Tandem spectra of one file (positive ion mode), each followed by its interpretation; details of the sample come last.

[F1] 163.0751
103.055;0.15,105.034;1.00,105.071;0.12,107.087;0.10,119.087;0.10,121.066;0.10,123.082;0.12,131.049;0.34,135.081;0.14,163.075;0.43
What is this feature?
Ion formula probably C10H11O2+. The call may need more than this one scan. Eluted at 0.4 min.
Candidates for C10H10O2 [M+H]+, with the chance of each: 13% Allyl benzoate, C=CCOC(=O)c1ccccc1; 87% none of these

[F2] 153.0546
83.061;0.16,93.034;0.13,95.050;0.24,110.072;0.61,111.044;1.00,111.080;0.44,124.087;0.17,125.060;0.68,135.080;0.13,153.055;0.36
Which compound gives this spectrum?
Fragments: 125.060 C7H9O2+, 111.044 C6H7O2+, 95.050 C6H7O+, 93.034 C6H5O+. Likely formula C8H8O3 ([M+H]+, ion C8H9O3+). Eluted at 0.4 min.
Candidates for C8H8O3 [M+H]+, with the chance of each: 12% Vanillin, COc1cc(C=O)ccc1O; 88% none of these

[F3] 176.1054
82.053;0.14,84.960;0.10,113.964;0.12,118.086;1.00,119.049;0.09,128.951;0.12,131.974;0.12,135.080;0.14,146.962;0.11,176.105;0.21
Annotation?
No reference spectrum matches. No confident formula. Eluted at 0.5 min.

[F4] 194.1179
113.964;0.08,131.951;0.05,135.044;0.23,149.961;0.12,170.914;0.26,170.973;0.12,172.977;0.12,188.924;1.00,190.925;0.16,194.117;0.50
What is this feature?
Composition C11H16NO2+; not identified further. A better scan would help confirm this. Much of the strong signal is not assigned to this ion. Eluted at 0.5 min.

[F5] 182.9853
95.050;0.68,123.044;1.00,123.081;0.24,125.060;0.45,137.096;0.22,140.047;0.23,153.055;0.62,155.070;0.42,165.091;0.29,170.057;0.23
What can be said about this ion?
Likely inorganic or metal-containing ion. A better scan would help confirm this. Eluted at 0.5 min.

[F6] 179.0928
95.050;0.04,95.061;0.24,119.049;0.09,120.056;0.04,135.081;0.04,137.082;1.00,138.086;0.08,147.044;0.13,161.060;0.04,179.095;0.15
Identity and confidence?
Ion formula probably C8H11N4O+. A better scan would help confirm this. Eluted at 0.5 min.

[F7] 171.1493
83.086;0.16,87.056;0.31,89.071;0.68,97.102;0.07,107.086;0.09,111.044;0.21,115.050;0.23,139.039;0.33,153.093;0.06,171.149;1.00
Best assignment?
Peaks explained: 89.071 C3H9N2O+, 87.056 C3H7N2O+. Likely formula C9H18N2O ([M+H]+, ion C9H19N2O+). Eluted at 0.5 min.
Candidates for C9H18N2O [M+H]+, with the chance of each: 24% 3-Cyclohexyl-1,1-dimethylurea, CN(C)C(=O)NC1CCCCC1; 5% 1-Cyclohexyl-3-ethylurea, CCNC(=O)NC1CCCCC1; 71% none of these

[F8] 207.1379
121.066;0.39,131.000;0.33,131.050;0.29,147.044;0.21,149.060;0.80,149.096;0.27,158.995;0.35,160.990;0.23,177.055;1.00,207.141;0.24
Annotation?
Ion formula probably C13H19O2+. Much of the strong signal is not assigned to this ion. Eluted at 0.5 min.

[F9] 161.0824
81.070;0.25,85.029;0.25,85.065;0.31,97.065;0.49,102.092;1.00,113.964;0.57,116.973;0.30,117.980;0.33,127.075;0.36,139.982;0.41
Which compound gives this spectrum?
Ion formula probably C8H9N4+. A better scan would help confirm this. Much of the strong signal is not assigned to this ion. Eluted at 0.5 min.

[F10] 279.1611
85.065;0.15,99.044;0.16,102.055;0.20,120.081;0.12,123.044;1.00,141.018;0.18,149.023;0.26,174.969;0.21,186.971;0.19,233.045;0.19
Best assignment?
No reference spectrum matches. No confident formula. Small ions: 123.044 C7H7O2+, 99.044 C5H7O2+, 85.065 C5H9O+. Eluted at 0.5 min.

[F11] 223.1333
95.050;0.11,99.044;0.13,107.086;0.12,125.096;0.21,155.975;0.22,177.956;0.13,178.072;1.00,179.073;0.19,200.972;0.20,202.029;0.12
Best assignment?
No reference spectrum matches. No confident formula. Small ions: 107.086 C8H11+, 99.044 C5H7O2+, 95.050 C6H7O+. Eluted at 0.5 min.

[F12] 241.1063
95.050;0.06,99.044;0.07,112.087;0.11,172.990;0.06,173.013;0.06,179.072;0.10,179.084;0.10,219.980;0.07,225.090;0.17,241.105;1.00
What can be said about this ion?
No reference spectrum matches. No confident formula. Mass differences fit C6H10O4 to 95.050. Small ions: 112.087 C5H10N3+, 99.044 C5H7O2+, 95.050 C6H7O+. Eluted at 0.5 min.

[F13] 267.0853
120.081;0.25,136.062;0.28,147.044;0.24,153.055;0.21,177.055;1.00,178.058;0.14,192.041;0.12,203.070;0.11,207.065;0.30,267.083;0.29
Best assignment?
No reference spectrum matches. Candidate ion formulas, none certain: C13H15O6+ (score 0.80, explains 79%). If C13H15O6+: fragment formulas: 207.065 C11H11O4+, 177.055 C10H9O3+. Mass differences fit C2H4O2 to 207.065, CH2O2 + H2O to 203.070. Eluted at 0.5 min.

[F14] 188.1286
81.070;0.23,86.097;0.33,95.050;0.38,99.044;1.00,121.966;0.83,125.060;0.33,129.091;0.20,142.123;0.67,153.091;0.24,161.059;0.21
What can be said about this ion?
Main product ions: 142.123 C8H16NO+, 125.060 C7H9O2+, 99.044 C5H7O2+, 95.050 C6H7O+. Likely formula C9H17NO3 ([M+H]+, ion C9H18NO3+). Eluted at 0.6 min.

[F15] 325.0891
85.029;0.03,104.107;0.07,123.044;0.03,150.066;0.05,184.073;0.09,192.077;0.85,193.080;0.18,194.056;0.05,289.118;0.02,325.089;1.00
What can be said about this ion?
Ion formula probably C13H18NaO8+. Eluted at 0.6 min.

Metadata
Source given for the study: drinking fountain
Instrument: Q Exactive
Preparation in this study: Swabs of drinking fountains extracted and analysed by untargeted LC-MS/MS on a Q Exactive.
Material: drinking fountain swab
Setting: public drinking fountain
Project: Wide MS Course Human Habitat Group 5
